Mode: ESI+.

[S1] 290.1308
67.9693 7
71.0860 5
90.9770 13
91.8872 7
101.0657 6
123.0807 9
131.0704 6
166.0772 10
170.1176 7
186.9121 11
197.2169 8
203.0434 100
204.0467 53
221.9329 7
Low-mass fragments fit 131.0704 C6H11O3+, 123.0807 C8H11O+, 71.0860 C5H11+. No formula scored well. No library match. Observed at 224 s.

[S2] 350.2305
64.9078 2
90.9770 2
91.8872 3
93.0701 2 C7H9+
131.0859 2 C10H11+
167.1067 2 C10H15O2+
183.1016 2 C10H15O3+
194.1151 12 C9H17NNaO2+
240.8721 2
242.1727 2 C11H25NNaO3+
250.1412 6 C12H21NNaO3+
255.2130 2
295.2259 3
350.2295 100 C18H33NNaO4+ precursor
Tentative composition C18H33NNaO4+. This scan alone may not settle the call. Observed at 222 s.

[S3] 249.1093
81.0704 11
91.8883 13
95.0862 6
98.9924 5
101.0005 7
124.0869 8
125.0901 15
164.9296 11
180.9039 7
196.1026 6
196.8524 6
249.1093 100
Tentative composition C12H18NaO4+. This scan alone may not settle the call. Observed at 213 s.

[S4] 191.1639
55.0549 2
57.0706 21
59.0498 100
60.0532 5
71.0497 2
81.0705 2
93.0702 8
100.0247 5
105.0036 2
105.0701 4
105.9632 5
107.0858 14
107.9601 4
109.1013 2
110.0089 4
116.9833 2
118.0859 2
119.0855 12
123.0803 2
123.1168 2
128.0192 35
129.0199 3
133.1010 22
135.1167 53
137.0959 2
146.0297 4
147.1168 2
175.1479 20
Likely formula C10H22O3 ([M+H]+, ion C10H23O3+). Observed at 219 s.

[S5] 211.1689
67.0549 11 C5H7+
69.0704 5 C5H9+
71.0497 12 C4H7O+
79.0546 6 C6H7+
81.0703 19 C6H9+
83.0860 8 C6H11+
93.0703 17 C7H9+
95.0858 12 C7H11+
97.0651 7 C6H9O+
99.0443 37 C5H7O2+
105.0337 51
105.0700 6 C8H9+
107.0857 16 C8H11+
109.1014 5 C8H13+
119.0856 15
121.1012 6 C9H13+
123.1168 5 C9H15+
133.1010 26 C10H13+
135.1167 59 C10H15+
141.0909 9 C8H13O2+
141.1383 7
149.0595 100
149.1323 19 C11H17+
150.0630 7
159.1164 7 C12H15+
167.1541 6
175.1479 24 C13H19+
195.1379 6 C12H19O2+
Likely formula C13H22O2 ([M+H]+, ion C13H23O2+). Observed at 220 s.

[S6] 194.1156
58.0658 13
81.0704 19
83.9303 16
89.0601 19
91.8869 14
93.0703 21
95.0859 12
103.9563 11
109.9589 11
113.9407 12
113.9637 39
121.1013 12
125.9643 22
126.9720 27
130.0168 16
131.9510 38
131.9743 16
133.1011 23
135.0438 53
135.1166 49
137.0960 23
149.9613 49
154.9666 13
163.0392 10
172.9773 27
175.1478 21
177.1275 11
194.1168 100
Likely inorganic or metal-containing ion. This scan alone may not settle the call. Observed at 218 s.

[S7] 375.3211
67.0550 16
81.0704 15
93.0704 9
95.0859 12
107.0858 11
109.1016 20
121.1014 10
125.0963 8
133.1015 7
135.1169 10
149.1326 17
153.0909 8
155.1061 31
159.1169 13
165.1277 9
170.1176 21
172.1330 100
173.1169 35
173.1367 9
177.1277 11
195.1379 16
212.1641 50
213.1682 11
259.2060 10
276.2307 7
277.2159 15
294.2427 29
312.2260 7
Low-mass fragments fit 173.1169 C9H17O3+, 172.1330 C9H18NO2+, 170.1176 C9H16NO2+, 165.1277 C11H17O+, 159.1169 C12H15+, 149.1326 C11H17+, 135.1169 C10H15+, 133.1015 C10H13+, 125.0963 C8H13O+, 121.1014 C9H13+, 109.1016 C8H13+, 107.0858 C8H11+, 95.0859 C7H11+, 93.0704 C7H9+. Tentative formulas, best first: C20H43N2O4+ (65% of fragment height). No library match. Observed at 211 s.

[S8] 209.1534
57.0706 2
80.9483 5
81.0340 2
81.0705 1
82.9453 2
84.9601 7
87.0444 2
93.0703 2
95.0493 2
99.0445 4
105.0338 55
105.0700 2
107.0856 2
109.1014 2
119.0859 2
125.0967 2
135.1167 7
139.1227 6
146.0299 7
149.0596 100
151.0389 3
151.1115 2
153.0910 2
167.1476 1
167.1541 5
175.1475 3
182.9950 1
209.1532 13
Tentative composition C13H21O2+. Much of the strong signal is not assigned to this ion. Observed at 225 s.

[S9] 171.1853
59.0498 3
67.0548 41 C5H7+
71.0498 3
72.0450 4
72.0813 12 C4H10N+
81.0703 3
83.0860 6 C6H11+
86.0968 8 C5H12N+
88.9530 4
89.0713 5
91.0545 3
95.0858 7
100.1123 100 C6H14N+
101.1157 5
109.1013 79
110.1045 5
111.0805 5
113.1074 17 C6H13N2+
119.0856 6
128.1432 5 C8H18N+
130.9663 11
137.0959 4
142.1462 53
143.1495 5
148.9768 8
150.0140 4
155.1064 13
171.1852 11 C10H23N2+ precursor
Likely formula C10H22N2 ([M+H]+, ion C10H23N2+). Observed at 212 s.

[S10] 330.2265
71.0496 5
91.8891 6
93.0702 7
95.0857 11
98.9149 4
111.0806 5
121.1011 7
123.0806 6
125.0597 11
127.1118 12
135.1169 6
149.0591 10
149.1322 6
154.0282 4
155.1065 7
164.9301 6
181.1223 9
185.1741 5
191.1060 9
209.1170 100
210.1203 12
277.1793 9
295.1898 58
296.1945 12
Likely formula C17H28O5 ([M+NH4]+, ion C17H32NO5+). Much of the strong signal is not assigned to this ion. Observed at 214 s.

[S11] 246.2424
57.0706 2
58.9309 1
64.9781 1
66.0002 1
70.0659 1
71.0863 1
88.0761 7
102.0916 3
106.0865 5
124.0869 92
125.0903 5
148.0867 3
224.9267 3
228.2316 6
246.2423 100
Ion formula C14H32NO2+; adduct and structure open. Observed at 224 s.

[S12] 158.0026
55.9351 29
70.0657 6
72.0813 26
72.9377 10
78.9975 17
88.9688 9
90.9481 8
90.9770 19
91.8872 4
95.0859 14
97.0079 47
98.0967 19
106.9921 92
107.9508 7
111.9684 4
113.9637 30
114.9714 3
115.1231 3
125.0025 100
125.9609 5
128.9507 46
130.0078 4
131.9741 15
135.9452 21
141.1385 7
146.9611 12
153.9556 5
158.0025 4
No formula scored well. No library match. Observed at 213 s.

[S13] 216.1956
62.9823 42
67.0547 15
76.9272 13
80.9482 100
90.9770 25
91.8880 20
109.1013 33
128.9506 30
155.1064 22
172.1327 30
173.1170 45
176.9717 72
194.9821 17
Ion formula C12H26NO2+; adduct and structure open. Much of the strong signal is not assigned to this ion. Observed at 216 s.

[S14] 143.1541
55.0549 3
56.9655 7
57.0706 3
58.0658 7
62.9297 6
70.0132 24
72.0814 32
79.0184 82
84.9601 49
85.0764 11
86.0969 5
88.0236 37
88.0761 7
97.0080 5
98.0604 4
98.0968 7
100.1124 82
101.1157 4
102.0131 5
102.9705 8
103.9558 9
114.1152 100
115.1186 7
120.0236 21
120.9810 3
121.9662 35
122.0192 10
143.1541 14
Likely formula C8H18N2 ([M+H]+, ion C8H19N2+). Much of the strong signal is not assigned to this ion. Observed at 217 s.

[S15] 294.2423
67.0549 20 C5H7+
71.0497 12 C4H7O+
79.0548 15 C6H7+
80.9483 18
81.0703 21 C6H9+
90.9770 40
93.0702 19 C7H9+
95.0858 18 C7H11+
99.0807 13 C6H11O+
105.0700 14 C8H9+
107.0856 25 C8H11+
109.1014 15 C8H13+
119.0855 13 C9H11+
121.1010 22 C9H13+
125.0597 27 C7H9O2+
127.1117 20 C8H15O+
130.0862 12
135.0804 12 C9H11O+
135.1166 19 C10H15+
147.1165 12 C11H15+
151.1115 14 C10H15O+
155.1066 12 C9H15O2+
163.1116 12 C11H15O+
165.1270 14 C11H17O+
170.1174 27 C9H16NO2+
209.1169 100
266.8918 16
277.2154 49 C18H29O2+
Ion formula C18H32NO2+; adduct and structure open. Observed at 211 s.

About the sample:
Sample origin: Homo sapiens
Acquired on: Q Exactive
Study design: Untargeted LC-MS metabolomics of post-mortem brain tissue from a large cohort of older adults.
This injection: material: brain tissue
Title: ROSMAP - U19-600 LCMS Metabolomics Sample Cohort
